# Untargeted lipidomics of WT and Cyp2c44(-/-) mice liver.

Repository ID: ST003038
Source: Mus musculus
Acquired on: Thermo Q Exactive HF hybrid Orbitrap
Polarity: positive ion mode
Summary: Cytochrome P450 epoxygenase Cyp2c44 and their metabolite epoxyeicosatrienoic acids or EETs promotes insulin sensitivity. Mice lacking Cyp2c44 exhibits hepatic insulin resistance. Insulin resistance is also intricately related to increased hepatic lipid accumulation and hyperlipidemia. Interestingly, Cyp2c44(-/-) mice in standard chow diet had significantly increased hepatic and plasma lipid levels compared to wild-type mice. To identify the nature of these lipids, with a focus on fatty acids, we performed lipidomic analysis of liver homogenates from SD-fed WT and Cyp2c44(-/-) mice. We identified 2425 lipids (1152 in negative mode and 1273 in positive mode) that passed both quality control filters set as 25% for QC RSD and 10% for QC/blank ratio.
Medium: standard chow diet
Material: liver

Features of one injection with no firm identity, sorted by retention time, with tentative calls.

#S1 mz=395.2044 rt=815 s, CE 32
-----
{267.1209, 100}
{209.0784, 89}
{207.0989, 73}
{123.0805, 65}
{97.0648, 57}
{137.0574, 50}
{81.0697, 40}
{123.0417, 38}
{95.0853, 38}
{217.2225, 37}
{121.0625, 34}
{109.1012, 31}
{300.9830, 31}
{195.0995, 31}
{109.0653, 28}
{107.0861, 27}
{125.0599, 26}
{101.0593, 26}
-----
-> Assigned ions: 209.0784 C9H14NaO4+, 207.0989 C10H16NaO3+, 137.0574 C6H10NaO2+, 123.0417 C5H8NaO2+, 97.0648 C6H9O+, 81.0697 C6H9+. Likely formula C19H32O7 ([M+Na]+, ion C19H32NaO7+). (p = 0.77) The spectrum may be mixed.

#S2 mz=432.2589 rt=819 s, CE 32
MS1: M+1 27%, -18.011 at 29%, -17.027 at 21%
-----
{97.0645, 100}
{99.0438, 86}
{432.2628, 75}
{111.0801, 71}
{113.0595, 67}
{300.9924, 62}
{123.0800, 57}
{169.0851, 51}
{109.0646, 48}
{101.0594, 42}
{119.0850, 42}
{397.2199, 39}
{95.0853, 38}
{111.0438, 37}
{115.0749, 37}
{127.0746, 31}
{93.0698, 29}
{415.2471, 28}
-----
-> Losses from the precursor: H2O + NH3 to 397.2199. Candidate ion formulas, none certain: C21H38NO8+, score 0.54. Assuming C21H38NO8+: fragments: 169.0851 C9H13O3+, 113.0595 C6H9O2+, 111.0801 C7H11O+, 109.0646 C7H9O+, 99.0438 C5H7O2+, 97.0645 C6H9O+. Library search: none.

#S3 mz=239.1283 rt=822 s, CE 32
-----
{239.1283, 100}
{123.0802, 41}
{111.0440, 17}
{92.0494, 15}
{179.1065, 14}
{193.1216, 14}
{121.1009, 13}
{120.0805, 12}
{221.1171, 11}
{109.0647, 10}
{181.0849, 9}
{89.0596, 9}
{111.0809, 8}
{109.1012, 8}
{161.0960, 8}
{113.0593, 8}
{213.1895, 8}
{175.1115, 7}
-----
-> Losses from the precursor: CH2O2 to 193.1216, C2H4O2 to 179.1065. By mass alone: 120.0805 C8H10N+, 92.0494 C6H6N+, 89.0596 C4H9O2+. No formula scored well. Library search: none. The spectrum may be mixed.

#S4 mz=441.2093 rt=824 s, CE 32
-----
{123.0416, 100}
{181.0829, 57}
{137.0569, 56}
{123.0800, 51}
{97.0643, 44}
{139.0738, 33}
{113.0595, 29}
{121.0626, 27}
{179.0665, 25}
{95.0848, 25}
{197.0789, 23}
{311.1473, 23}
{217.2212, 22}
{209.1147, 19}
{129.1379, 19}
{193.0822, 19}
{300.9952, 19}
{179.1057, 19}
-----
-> Ion formula probably C20H34NaO9+. This ion alone may not settle the call. (p = 0.75) The spectrum may be mixed.

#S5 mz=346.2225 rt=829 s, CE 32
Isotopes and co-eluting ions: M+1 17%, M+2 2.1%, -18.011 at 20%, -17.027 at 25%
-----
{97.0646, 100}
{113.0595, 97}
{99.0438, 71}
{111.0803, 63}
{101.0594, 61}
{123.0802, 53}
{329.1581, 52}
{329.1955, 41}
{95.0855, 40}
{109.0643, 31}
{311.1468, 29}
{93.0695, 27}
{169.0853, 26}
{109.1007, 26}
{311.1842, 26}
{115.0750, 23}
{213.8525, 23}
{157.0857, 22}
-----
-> Losses from the precursor: NH3 to 329.1955, H2O + NH3 to 311.1842. Assigned ions: 113.0595 C6H9O2+, 97.0646 C6H9O+. Likely formula C17H28O6 ([M+NH4]+, ion C17H32NO6+). (p = 0.83)

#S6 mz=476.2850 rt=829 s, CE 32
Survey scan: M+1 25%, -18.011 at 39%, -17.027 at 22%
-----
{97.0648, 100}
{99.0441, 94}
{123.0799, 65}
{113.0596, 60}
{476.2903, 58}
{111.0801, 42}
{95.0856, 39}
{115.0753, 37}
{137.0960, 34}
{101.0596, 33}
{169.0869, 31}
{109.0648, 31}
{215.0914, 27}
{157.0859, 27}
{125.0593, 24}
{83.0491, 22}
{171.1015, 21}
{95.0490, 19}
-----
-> Candidate ion formulas, none certain: C23H42NO9+, score 0.63. Assuming C23H42NO9+: fragment formulas: 115.0753 C6H11O2+, 113.0596 C6H9O2+, 111.0801 C7H11O+, 99.0441 C5H7O2+, 97.0648 C6H9O+, 95.0856 C7H11+. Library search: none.

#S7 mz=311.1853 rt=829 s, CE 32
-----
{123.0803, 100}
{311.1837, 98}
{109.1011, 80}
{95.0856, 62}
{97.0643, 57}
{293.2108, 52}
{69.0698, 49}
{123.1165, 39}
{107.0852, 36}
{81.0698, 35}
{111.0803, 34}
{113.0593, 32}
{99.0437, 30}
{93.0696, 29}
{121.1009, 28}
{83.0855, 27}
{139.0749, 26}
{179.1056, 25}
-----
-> Ion formula probably C17H27O5+. A better scan would help confirm this. (p = 0.83) The spectrum may be mixed.

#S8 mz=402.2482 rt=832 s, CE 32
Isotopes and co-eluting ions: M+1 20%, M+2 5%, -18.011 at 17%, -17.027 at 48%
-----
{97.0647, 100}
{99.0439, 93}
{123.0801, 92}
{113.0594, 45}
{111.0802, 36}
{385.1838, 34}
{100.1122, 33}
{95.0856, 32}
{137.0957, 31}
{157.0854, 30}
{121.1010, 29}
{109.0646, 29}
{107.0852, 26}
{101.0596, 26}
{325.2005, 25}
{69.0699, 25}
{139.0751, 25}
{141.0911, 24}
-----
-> Ion formula probably C20H36NO7+. (p = 0.68)

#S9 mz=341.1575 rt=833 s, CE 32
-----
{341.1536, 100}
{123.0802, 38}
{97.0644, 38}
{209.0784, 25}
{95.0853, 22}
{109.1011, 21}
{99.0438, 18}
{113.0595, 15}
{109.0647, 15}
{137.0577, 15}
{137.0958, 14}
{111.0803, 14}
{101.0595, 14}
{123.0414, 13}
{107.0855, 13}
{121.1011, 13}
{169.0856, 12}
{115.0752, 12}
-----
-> By mass alone: 109.1011 C8H13+, 107.0855 C8H11+, 95.0853 C7H11+. Candidate ion formulas, none certain: C15H26NaO7+, score 0.19. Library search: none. The spectrum may be mixed.

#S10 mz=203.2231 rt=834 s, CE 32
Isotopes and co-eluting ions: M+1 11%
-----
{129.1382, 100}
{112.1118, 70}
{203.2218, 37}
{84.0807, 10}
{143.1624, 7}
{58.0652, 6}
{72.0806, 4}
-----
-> Fragment formulas: 129.1382 C7H17N2+, 84.0807 C5H10N+, 58.0652 C3H8N+. Likely formula C10H26N4 ([M+H]+, ion C10H27N4+). (p = 1.00).
Structure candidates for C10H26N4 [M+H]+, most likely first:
- Spermine, NCCCNCCCCNCCCN: 0.30
- other: 0.70

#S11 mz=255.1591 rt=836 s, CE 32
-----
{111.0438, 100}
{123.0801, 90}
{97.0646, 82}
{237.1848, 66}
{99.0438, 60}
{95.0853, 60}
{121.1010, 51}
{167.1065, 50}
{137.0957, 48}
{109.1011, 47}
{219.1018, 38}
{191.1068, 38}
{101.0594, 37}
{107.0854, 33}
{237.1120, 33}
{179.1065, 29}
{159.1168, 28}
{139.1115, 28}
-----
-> Losses from the precursor: C6H10O4 to 109.1011. Fragment formulas: 111.0438 C6H7O2+, 97.0646 C6H9O+. Likely formula C14H22O4 ([M+H]+, ion C14H23O4+). (p = 0.77) The spectrum may be mixed.

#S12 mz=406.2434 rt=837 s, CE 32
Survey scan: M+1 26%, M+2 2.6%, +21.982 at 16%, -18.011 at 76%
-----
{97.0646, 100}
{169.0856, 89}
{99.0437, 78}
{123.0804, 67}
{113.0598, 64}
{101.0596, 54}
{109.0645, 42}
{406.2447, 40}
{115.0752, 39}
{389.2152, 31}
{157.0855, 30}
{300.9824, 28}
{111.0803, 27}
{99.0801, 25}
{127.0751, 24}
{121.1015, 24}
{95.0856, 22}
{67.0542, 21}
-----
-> Losses from the precursor: NH3 to 389.2152. Peaks explained: 169.0856 C9H13O3+, 99.0437 C5H7O2+, 97.0646 C6H9O+. Likely formula C19H32O8 ([M+NH4]+, ion C19H36NO8+). (p = 0.87)

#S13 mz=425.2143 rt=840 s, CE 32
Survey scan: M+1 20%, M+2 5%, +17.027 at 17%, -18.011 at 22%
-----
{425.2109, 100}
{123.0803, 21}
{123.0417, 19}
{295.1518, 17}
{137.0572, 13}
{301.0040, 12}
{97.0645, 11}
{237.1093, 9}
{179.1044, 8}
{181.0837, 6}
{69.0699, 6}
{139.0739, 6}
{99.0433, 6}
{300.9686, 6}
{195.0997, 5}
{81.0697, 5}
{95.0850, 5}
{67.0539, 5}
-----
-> Fragment formulas: 237.1093 C11H18NaO4+, 181.0837 C8H14NaO3+, 179.1044 C9H16NaO2+, 137.0572 C6H10NaO2+, 123.0417 C5H8NaO2+, 97.0645 C6H9O+. Likely formula C20H34O8 ([M+Na]+, ion C20H34NaO8+). (p = 0.73)

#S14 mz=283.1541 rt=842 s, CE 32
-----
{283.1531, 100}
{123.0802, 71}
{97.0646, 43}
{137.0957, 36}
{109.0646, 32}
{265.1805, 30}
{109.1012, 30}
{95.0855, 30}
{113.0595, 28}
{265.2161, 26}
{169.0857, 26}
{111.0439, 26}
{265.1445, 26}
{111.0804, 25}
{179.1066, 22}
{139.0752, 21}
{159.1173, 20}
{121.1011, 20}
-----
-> Losses from the precursor: C6H10O4 to 137.0957. Likely formula C15H22O5 ([M+H]+, ion C15H23O5+). (p = 0.85) The spectrum may be mixed.
Structure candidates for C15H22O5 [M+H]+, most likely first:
- artemisinin, CC1CCC2C(C)C(=O)OC3OC4(C)CCC1C32OO4: 0.48
- CC(C=CC1(O)C2(C)COC1(C)CC(O)C2)=CC(=O)O: 0.09
- 3,4-dimethyl-5-carboxyethyl-2-furanhexanoic acid, Cc1c(CCCCCC(=O)O)oc(CCC(=O)O)c1C: 0.04
- other: 0.39

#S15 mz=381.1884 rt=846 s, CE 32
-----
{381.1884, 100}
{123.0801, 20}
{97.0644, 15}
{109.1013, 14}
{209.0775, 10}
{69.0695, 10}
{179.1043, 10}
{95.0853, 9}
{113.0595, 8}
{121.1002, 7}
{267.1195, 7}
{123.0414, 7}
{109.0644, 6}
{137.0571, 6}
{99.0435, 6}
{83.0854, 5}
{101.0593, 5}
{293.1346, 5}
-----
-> Main product ions: 109.1013 C8H13+, 97.0644 C6H9O+. Likely formula C18H30O7 ([M+Na]+, ion C18H30NaO7+). (p = 0.83) The spectrum may be mixed.

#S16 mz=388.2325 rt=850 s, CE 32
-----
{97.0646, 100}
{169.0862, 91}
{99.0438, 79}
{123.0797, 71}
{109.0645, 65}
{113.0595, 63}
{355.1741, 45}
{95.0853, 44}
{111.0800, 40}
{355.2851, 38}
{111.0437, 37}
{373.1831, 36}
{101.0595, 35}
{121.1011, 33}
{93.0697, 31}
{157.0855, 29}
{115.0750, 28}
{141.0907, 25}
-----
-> Ion formula probably C19H34NO7+. This ion alone may not settle the call. (p = 0.88) The spectrum may be mixed.

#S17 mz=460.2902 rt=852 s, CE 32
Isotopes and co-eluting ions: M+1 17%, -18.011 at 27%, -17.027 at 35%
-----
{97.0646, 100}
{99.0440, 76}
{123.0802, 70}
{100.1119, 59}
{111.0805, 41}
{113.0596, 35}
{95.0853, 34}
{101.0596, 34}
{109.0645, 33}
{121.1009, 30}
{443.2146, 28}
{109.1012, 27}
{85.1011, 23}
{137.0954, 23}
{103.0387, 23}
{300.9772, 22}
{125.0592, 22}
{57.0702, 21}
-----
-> Peaks explained: 99.0440 C5H7O2+, 97.0646 C6H9O+. Ion formula probably C23H42NO8+. (p = 0.69)

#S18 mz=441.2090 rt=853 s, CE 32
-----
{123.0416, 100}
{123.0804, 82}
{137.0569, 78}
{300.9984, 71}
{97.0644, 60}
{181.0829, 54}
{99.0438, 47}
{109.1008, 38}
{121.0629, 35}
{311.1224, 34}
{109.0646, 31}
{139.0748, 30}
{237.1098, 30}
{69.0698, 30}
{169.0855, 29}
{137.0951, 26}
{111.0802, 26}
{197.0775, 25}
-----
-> Fragment formulas: 181.0829 C8H14NaO3+, 137.0569 C6H10NaO2+, 123.0416 C5H8NaO2+, 97.0644 C6H9O+. Ion formula probably C20H34NaO9+. (p = 0.52) The spectrum may be mixed.

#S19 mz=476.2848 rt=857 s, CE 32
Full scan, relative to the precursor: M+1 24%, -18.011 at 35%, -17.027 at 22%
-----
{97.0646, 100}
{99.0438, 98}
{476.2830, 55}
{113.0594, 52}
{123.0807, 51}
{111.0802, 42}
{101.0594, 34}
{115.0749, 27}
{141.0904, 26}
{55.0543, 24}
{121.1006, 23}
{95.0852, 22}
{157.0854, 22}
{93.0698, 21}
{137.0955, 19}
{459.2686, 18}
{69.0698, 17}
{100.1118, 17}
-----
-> Main product ions: 99.0438 C5H7O2+, 97.0646 C6H9O+. Ion formula probably C23H42NO9+. (p = 0.55)

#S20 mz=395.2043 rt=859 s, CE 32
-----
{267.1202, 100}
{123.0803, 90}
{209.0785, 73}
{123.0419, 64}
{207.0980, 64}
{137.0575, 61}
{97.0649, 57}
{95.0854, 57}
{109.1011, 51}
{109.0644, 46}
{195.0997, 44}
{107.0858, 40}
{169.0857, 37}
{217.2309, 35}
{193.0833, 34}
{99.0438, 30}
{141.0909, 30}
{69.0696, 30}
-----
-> Fragment formulas: 267.1202 C12H20NaO5+, 209.0785 C9H14NaO4+. Likely formula C19H32O7 ([M+Na]+, ion C19H32NaO7+). (p = 0.77) The spectrum may be mixed.

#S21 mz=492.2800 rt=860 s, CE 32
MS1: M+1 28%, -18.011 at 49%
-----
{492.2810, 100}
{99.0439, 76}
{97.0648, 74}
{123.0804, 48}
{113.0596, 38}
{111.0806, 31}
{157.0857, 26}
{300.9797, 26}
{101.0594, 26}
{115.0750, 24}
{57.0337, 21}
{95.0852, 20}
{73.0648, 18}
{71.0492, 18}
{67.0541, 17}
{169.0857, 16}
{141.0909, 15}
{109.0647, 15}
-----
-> Ion formula probably C23H42NO10+. A better scan would help confirm this. (p = 0.83)

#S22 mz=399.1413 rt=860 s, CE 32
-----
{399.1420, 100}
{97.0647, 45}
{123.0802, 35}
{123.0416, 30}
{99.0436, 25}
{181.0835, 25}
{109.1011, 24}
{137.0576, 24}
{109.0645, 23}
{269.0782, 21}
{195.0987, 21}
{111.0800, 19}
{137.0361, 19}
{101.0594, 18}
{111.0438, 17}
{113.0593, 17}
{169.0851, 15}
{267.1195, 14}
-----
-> Ion formula probably C17H28KO8+. This ion alone may not settle the call. (p = 0.89) The spectrum may be mixed.

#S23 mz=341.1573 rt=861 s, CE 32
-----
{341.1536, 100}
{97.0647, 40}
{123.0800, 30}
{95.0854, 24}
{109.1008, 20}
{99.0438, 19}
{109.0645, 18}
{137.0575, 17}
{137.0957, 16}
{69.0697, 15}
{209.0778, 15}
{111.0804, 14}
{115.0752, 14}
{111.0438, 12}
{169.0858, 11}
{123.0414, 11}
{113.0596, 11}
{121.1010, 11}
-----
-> By mass alone: 109.1008 C8H13+, 95.0854 C7H11+, 69.0697 C5H9+. Candidate ion formulas, none certain: C15H26NaO7+, score 0.22. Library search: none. The spectrum may be mixed.

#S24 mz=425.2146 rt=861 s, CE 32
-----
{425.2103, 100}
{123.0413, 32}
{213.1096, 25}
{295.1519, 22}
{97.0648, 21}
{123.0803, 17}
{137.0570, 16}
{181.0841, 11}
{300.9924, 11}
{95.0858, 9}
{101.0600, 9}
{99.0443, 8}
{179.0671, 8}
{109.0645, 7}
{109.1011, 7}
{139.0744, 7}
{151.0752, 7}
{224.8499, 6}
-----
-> Possibly a dimer of the ion at 213.1096. By mass alone: 101.0600 C5H9O2+, 97.0648 C6H9O+, 95.0858 C7H11+. Candidate ion formulas, none certain: C20H34NaO8+, score 0.29. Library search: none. The spectrum may be mixed.

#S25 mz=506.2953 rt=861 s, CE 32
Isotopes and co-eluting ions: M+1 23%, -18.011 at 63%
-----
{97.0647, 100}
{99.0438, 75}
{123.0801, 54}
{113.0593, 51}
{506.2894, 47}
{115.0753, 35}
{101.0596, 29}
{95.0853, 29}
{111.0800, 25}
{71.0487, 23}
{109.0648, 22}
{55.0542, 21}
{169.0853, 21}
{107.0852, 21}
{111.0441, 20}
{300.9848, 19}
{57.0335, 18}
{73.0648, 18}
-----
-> By mass alone: 107.0852 C8H11+, 95.0853 C7H11+, 55.0542 C4H7+. Candidate ion formulas, none certain: C24H44NO10+, score 0.48. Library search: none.
